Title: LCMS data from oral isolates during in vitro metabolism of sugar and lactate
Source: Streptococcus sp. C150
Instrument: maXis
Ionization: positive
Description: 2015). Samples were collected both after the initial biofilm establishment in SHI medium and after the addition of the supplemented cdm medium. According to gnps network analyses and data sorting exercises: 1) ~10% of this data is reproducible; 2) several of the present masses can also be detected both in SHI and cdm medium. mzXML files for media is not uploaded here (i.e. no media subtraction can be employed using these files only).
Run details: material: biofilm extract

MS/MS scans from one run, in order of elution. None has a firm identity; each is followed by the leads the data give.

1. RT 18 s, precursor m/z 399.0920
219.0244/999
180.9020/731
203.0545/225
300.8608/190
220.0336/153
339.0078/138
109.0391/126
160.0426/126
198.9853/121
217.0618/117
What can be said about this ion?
Mass differences fit C6H12O6 to 219.0244. No confident formula. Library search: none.

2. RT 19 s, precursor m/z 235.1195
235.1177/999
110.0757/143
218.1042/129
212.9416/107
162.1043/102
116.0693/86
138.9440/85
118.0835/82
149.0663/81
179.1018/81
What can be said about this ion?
Tentative composition C11H15N4O2+.

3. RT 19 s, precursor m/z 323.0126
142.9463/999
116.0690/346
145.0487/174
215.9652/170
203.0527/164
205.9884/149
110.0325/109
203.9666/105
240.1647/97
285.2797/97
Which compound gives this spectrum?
Mass differences fit C6H12O6 to 142.9463. Small ions: 116.0690 C5H10NO2+. No confident formula. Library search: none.

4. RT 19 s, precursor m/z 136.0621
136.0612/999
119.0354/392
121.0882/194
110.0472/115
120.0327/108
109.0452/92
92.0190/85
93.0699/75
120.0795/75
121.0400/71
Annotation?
Tentative composition C5H6N5+.

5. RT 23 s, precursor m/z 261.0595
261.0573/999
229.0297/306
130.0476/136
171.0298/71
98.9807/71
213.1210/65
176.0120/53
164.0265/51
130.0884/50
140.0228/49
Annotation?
Mass differences fit CH4O to 229.0297. No confident formula. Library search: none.

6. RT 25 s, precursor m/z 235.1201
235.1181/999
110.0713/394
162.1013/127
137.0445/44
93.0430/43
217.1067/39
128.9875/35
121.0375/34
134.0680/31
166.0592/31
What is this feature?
[M+H]+ of C11H14N4O2; best candidate, uncertain: Cyclo(his-pro), O=C1C(Cc2cnc[nH]2)N=C(O)C2CCCN12. Class: Carboxylic acids and derivatives.
Possible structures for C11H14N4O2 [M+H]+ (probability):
  0.61 Cyclo(his-pro), O=C1C(Cc2cnc[nH]2)N=C(O)C2CCCN12
  0.39 none of these
Peak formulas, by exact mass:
  m/z 235.1181 C11H15N4O2+ (precursor)
  m/z 217.1067 C11H13N4O+
  m/z 166.0592 C7H8N3O2+
  m/z 162.1013 C9H12N3+
  m/z 137.0445 C5H5N4O+
  m/z 121.0375 C6H5N2O+
  m/z 110.0713 C5H8N3+
  m/z 93.0430 C5H5N2+

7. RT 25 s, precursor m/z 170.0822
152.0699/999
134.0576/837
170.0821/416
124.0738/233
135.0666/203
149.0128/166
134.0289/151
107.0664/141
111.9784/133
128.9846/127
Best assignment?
Ion C8H12NO3+, likely [M+H]+ of C8H11NO3; structure open.

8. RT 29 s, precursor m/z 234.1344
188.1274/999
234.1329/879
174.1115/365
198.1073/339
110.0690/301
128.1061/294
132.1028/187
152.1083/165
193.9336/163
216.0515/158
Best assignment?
Tentative composition C10H20NO5+. Some main peaks are unassigned, so the spectrum may be mixed.

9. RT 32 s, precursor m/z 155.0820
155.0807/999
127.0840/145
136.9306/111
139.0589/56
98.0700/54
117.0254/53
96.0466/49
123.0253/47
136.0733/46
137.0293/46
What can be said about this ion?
Tentative composition C7H11N2O2+. A better scan would help confirm this.

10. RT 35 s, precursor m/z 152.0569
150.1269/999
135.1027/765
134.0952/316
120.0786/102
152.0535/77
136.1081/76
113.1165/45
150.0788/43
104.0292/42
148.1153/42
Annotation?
The ion is C5H6N5O+. A better scan would help confirm this. Some main peaks are unassigned, so the spectrum may be mixed.

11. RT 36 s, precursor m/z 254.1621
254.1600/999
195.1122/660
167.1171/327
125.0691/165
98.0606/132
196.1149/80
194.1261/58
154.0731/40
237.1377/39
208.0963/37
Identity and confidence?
[M+H]+ of C11H19N5O2; a weak lead is Verpacamide A, NC(N)=NCCCC1NC(=O)C2CCCN2C1=O or something close to it. Class: Carboxylic acids and derivatives.
Possible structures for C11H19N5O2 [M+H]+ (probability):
  0.65 Verpacamide A, NC(N)=NCCCC1NC(=O)C2CCCN2C1=O
  0.35 none of these
Peak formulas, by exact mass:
  m/z 195.1122 C10H15N2O2+
  m/z 194.1261 C10H16N3O+
  m/z 167.1171 C9H15N2O+
  m/z 154.0731 C5H8N5O+
  m/z 98.0606 C5H8NO+

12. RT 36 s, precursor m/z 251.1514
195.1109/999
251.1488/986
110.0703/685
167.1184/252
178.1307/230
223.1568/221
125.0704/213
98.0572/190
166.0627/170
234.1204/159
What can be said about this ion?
Ion C12H19N4O2+, likely [M+H]+ of C12H18N4O2; structure open. Class: Carboxylic acids and derivatives. A better scan would help confirm this.
Possible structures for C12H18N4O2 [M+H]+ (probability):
  0.30 Cyclo(histidyl-leucyl), CC(C)CC1NC(=O)C(Cc2cnc[nH]2)NC1=O
  0.70 none of these
Peak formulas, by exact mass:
  m/z 251.1488 C12H19N4O2+ (precursor)
  m/z 234.1204 C12H16N3O2+
  m/z 223.1568 C11H19N4O+
  m/z 195.1109 C10H15N2O2+
  m/z 167.1184 C9H15N2O+
  m/z 125.0704 C6H9N2O+
  m/z 110.0703 C5H8N3+

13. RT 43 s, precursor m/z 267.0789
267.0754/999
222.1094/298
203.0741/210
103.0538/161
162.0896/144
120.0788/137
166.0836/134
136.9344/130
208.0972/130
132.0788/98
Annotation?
Tentative composition C10H16N2NaO3S+. A better scan would help confirm this.
Possible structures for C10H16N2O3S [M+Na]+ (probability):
  0.26 Cyclo(L-Pro-OMet), C[S+]([O-])CCC1NC(=O)C2CCCN2C1=O
  0.74 none of these
Peak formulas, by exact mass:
  m/z 267.0754 C10H16N2NaO3S+ (precursor)
  m/z 203.0741 C9H15O3S+
  m/z 166.0836 C7H13NNaO2+
  m/z 103.0538 C8H7+

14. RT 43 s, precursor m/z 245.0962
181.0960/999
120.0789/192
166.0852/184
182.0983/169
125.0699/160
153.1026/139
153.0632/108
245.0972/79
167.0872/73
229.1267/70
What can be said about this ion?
Ion C10H17N2O3S+, likely [M+H]+ of C10H16N2O3S; structure open. A better scan would help confirm this.
Possible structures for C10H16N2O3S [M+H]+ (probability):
  0.17 Cyclo(L-Pro-OMet), C[S+]([O-])CCC1NC(=O)C2CCCN2C1=O
  0.03 CS(=O)CCN1CC(=O)N2CCCC2C1=O
  0.80 none of these
Peak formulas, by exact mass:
  m/z 245.0972 C10H17N2O3S+ (precursor)
  m/z 181.0960 C9H13N2O2+
  m/z 166.0852 C9H12NO2+
  m/z 153.1026 C8H13N2O+
  m/z 125.0699 C6H9N2O+
  m/z 120.0789 C8H10N+

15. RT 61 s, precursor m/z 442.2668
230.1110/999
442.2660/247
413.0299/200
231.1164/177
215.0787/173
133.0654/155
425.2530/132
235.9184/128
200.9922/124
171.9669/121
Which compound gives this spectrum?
The ion is C20H36N5O6+. A better scan would help confirm this.

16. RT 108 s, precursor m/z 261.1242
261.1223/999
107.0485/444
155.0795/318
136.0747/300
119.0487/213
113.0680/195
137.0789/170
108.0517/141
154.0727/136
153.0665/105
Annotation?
[M+H]+ of C14H16N2O3; a weak lead is cyclo(tyrosyl-prolyl), O=C1NC(Cc2ccc(O)cc2)C(=O)N2CCCC12 or something close to it.

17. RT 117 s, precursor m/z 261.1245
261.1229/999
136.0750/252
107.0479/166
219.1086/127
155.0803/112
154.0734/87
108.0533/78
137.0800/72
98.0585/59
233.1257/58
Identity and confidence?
[M+H]+ of C14H16N2O3; a weak lead is cyclo(tyrosyl-prolyl), O=C1NC(Cc2ccc(O)cc2)C(=O)N2CCCC12 or something close to it. Class: Carboxylic acids and derivatives.
Possible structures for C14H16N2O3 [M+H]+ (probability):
  0.57 cyclo(tyrosyl-prolyl), O=C1NC(Cc2ccc(O)cc2)C(=O)N2CCCC12
  0.43 none of these
Peak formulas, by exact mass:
  m/z 261.1229 C14H17N2O3+ (precursor)
  m/z 233.1257 C13H17N2O2+
  m/z 155.0803 C7H11N2O2+
  m/z 136.0750 C8H10NO+
  m/z 107.0479 C7H7O+
  m/z 98.0585 C5H8NO+

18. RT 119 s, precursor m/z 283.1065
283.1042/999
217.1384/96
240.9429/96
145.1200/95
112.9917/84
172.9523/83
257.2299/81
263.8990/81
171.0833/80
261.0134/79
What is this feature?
The ion is C14H16N2NaO3+. This ion alone may not settle the call.

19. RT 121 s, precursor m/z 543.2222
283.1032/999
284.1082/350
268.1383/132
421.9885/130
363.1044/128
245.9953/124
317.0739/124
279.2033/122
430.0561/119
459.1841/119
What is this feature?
The ion is C28H32N4NaO6+. A better scan would help confirm this.

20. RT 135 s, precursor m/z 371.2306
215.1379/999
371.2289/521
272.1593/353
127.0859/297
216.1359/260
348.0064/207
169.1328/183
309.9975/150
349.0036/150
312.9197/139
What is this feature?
Ion C17H31N4O5+, likely [M+H]+ of C17H30N4O5; structure open. Class: Polypeptides. A better scan would help confirm this.
Possible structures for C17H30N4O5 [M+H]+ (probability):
  0.20 CC(C)C(N)C(=O)NCC(=O)N1CCCC1C(=O)NC(C(=O)O)C(C)C (in silico)
  0.80 none of these
Peak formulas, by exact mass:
  m/z 371.2289 C17H31N4O5+ (precursor)
  m/z 272.1593 C12H22N3O4+
  m/z 215.1379 C10H19N2O3+
  m/z 169.1328 C9H17N2O+
  m/z 127.0859 C6H11N2O+

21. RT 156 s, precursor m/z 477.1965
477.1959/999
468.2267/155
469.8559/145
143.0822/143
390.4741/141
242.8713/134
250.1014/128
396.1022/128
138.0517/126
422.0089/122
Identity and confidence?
The ion is C20H30N4NaO8+. This ion alone may not settle the call.

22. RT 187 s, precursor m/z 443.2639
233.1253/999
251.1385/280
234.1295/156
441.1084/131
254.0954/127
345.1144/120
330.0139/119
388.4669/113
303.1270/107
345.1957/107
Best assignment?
The ion is C22H36N4NaO4+. A better scan would help confirm this.

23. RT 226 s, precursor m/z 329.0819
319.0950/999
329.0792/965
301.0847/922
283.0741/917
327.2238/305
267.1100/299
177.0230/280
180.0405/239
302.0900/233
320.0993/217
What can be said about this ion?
Mass differences fit CO to 301.0847, CH2O2 to 283.0741. No confident formula. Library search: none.

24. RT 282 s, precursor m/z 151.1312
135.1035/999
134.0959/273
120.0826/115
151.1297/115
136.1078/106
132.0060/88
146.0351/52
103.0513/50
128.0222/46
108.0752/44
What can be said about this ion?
Tentative composition C10H16N+. What was isolated is the M+1 isotope of that ion.

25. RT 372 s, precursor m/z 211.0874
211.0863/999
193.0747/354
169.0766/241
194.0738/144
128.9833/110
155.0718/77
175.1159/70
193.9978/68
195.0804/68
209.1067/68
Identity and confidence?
Ion C13H11N2O+, likely [M+H]+ of C13H10N2O; structure open.

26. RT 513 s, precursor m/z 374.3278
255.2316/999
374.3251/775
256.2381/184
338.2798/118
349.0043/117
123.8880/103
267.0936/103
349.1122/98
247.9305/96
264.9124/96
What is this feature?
Tentative composition C21H44NO4+.
Peak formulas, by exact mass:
  m/z 374.3251 C21H44NO4+ (precursor)
  m/z 255.2316 C16H31O2+

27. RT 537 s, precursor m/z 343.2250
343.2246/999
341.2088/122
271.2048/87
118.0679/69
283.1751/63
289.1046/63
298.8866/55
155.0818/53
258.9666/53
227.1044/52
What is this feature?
Tentative composition C20H32NaO3+. This ion alone may not settle the call.

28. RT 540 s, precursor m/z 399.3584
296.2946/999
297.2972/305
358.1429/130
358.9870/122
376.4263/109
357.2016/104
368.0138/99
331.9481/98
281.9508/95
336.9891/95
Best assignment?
Tentative composition C23H47N2O3+.
Possible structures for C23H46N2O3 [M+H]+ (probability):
  0.49 pendecamaine, CCCCCCCCCCCCCCCC(=O)NCCC[N+](C)(C)CC(=O)[O-]
  0.51 none of these
Peak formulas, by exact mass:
  m/z 296.2946 C19H38NO+

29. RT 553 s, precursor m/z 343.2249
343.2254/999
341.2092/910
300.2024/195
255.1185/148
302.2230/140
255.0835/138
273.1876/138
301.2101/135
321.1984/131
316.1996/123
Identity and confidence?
Tentative composition C20H32NaO3+. A better scan would help confirm this.

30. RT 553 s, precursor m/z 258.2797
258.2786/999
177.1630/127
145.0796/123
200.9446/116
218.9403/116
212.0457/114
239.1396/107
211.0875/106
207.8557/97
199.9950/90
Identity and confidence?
Tentative composition C16H36NO+. A better scan would help confirm this.

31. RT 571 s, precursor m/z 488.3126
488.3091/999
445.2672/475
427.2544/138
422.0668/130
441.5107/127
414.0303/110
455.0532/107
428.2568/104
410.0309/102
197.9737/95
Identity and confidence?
Tentatively the lipid LPE O-18:1 (C23H48NO6P, [M+Na]+).

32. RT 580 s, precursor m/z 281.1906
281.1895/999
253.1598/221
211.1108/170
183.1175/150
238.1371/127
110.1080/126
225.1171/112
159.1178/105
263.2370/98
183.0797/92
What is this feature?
Tentative composition C20H25O+.

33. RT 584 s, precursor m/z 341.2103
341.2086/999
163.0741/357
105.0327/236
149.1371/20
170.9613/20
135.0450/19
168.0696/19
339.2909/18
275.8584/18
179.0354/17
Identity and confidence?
Tentative composition C22H29O3+. A better scan would help confirm this.
Peak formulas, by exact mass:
  m/z 341.2086 C22H29O3+ (precursor)
  m/z 163.0741 C10H11O2+
  m/z 135.0450 C8H7O2+
  m/z 105.0327 C7H5O+

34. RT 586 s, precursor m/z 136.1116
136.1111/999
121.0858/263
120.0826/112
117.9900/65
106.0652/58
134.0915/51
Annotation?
The ion is C9H14N+. A better scan would help confirm this.
